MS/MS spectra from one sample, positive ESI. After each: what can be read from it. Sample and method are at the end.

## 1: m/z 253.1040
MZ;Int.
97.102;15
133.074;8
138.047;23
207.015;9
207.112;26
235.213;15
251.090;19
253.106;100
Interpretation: Tentative composition C11H18NaO5+. Another ion of the same compound would help confirm this. RT = 1.8 min

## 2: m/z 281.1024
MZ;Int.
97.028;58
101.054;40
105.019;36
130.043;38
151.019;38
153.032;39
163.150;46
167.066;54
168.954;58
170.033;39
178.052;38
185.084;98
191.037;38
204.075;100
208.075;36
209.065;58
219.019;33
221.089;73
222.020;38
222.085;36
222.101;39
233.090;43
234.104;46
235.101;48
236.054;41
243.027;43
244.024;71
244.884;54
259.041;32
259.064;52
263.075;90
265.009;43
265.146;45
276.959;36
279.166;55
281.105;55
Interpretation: Composition C14H17O6+; not identified further. May be an in-source fragment. Some main peaks are unassigned, so the spectrum may be mixed. RT = 2.3 min

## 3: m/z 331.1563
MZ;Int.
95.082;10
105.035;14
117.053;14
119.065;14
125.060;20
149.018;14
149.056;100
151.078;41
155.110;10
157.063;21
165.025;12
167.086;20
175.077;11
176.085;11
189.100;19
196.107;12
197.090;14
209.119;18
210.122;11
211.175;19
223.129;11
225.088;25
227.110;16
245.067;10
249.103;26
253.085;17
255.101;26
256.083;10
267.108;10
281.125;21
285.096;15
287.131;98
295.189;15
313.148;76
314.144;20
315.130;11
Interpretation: Tentative composition C19H23O5+. This scan alone may not settle the call. Some main peaks are unassigned, so the spectrum may be mixed. RT = 2.9 min

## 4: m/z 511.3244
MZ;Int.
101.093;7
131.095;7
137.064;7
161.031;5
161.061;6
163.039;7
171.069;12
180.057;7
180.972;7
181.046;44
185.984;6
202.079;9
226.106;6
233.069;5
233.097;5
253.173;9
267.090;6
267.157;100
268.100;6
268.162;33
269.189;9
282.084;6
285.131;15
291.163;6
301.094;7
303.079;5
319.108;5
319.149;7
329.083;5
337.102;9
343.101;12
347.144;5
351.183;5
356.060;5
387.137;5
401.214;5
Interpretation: Composition C26H48NaO8+; not identified further. This scan alone may not settle the call. (p = 0.96). RT = 3.0 min.
Peaks:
  161.061 C10H9O2+
  163.039 C9H7O3+
  181.046 C7H10NaO4+

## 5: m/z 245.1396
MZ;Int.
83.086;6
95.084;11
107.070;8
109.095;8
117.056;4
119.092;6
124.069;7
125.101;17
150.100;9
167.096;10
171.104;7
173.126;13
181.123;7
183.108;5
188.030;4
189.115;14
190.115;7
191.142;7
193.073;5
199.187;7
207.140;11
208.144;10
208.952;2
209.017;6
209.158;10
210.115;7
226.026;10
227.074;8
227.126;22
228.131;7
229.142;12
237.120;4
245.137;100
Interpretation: Tentative composition C12H21O5+. This scan alone may not settle the call. RT = 3.0 min

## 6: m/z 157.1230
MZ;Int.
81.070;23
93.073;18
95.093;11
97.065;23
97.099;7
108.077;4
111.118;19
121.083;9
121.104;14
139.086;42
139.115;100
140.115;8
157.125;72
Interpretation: Losses from the precursor: 2 H2O to 121.104, CH2O2 to 111.118. Fragments with one fitting formula: 111.118 C8H15+. Formula: undetermined. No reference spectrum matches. RT = 3.2 min

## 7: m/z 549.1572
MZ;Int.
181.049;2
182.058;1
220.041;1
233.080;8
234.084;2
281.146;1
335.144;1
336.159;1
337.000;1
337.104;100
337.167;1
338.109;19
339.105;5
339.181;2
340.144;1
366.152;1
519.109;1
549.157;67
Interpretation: Tentatively COc1cc(C(=O)OCC2OC(Oc3cc(OC)c(OC)c(OC)c3)C(O)C(O)C2O)cc(OC)c1O or a related isomer (C24H30O13, [M+Na]+). Another ion of the same compound would help confirm this. (p = 0.52). RT = 3.3 min.
Peaks:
  337.104 C18H18NaO5+
  549.157 C24H30NaO13+ (precursor)

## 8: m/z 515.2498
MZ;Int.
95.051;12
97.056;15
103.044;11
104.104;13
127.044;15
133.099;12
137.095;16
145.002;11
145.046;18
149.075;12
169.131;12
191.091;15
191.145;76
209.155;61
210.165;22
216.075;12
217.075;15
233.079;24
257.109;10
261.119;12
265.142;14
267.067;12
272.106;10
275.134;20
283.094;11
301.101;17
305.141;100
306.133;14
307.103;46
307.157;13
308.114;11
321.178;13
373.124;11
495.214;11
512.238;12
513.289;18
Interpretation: Likely formula C25H38O11 ([M+H]+, ion C25H39O11+). This scan alone may not settle the call. (p = 0.75). RT = 3.3 min.
Peaks:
  95.051 C6H7O+
  137.095 C9H13O+
  191.091 C8H15O5+
  191.145 C13H19O+
  209.155 C13H21O2+
  233.079 C13H13O4+
  265.142 C15H21O4+
  267.067 C16H11O4+
  283.094 C17H15O4+
  305.141 C17H21O5+
  307.103 C12H19O9+
  307.157 C17H23O5+

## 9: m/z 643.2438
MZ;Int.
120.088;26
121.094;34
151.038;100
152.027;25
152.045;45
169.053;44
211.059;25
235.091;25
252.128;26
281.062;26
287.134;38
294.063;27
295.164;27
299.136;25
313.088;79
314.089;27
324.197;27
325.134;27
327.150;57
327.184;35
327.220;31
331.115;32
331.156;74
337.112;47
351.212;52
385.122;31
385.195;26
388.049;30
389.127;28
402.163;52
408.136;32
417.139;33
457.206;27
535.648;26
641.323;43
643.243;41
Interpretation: Tentative composition C33H39O13+. This scan alone may not settle the call. (p = 0.71). RT = 3.5 min.
Peaks:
  151.038 C8H7O3+
  211.059 C10H11O5+
  287.134 C10H23O9+
  299.136 C11H23O9+
  313.088 C21H13O3+
  327.220 C18H31O5+
  337.112 C13H21O10+
  351.212 C27H27+
  385.195 C30H25+
  417.139 C18H25O11+
  643.243 C33H39O13+ (precursor)

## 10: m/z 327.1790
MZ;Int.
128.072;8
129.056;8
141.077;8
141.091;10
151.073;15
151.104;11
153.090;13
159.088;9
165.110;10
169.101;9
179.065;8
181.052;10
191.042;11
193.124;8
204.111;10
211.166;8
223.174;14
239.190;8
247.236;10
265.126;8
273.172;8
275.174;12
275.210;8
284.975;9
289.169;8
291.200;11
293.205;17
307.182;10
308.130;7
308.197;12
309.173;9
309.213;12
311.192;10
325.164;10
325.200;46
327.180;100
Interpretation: Composition C15H28NaO6+; not identified further. Another ion of the same compound would help confirm this. RT = 3.7 min

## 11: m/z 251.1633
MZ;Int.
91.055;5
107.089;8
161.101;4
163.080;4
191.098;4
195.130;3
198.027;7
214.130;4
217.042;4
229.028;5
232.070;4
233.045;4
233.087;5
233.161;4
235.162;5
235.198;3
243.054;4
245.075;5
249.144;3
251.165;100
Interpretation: Tentative composition C15H23O3+. Another ion of the same compound would help confirm this. RT = 3.9 min

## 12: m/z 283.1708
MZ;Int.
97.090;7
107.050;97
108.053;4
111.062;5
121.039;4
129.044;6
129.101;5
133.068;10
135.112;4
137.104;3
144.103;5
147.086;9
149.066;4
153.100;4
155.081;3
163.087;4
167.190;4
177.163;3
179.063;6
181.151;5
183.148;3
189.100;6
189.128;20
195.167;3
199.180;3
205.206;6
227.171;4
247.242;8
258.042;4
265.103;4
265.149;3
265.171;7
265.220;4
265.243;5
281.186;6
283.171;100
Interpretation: Composition C19H23O2+; not identified further. This scan alone may not settle the call. (p = 0.91). RT = 4.4 min.
Peaks:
  107.050 C7H7O+
  189.128 C13H17O+ (loss of C6H6O)
  283.171 C19H23O2+ (precursor)

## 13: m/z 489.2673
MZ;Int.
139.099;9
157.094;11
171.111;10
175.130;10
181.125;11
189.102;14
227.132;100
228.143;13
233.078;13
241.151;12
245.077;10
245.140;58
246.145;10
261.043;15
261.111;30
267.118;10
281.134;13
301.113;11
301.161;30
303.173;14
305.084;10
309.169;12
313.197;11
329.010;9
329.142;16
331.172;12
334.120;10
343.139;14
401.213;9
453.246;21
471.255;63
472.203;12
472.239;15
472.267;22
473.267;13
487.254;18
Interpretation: The ion at 245.140 would be the monomer if this is a proton-bound dimer. Losses from the precursor: NH3 to 472.239, H2O to 471.255, 2 H2O to 453.246. Ranked ion formulas (unconfirmed): C23H38N4NaO6+ (93% of fragment height). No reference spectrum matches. RT = 4.4 min

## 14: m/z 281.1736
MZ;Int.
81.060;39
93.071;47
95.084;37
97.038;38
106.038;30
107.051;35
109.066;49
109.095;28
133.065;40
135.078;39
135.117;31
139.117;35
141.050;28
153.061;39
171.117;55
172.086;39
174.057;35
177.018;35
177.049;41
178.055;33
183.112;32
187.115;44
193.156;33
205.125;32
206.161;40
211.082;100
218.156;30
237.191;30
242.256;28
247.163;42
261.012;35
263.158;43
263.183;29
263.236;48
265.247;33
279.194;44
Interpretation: Losses from the precursor: C6H10O4 to 135.117. Fragments with one fitting formula: 93.071 C7H9+. Formula: undetermined. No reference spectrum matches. RT = 4.6 min

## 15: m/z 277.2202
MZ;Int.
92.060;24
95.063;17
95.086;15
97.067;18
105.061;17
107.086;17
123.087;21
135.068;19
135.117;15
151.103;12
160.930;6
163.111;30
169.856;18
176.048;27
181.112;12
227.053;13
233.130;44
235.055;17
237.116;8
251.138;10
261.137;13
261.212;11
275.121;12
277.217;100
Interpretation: Fragments with one fitting formula: 97.067 C6H9O+. Formula: undetermined. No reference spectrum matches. RT = 4.7 min

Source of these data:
Organism: Homo sapiens
MS platform: maXis
This injection: extract: 80% methanol; method: reverse phase C18, positive ESI, maXis II; material: skin swab; clinical group: deceased; treatment: decomposition of donor body outdoors
Dataset: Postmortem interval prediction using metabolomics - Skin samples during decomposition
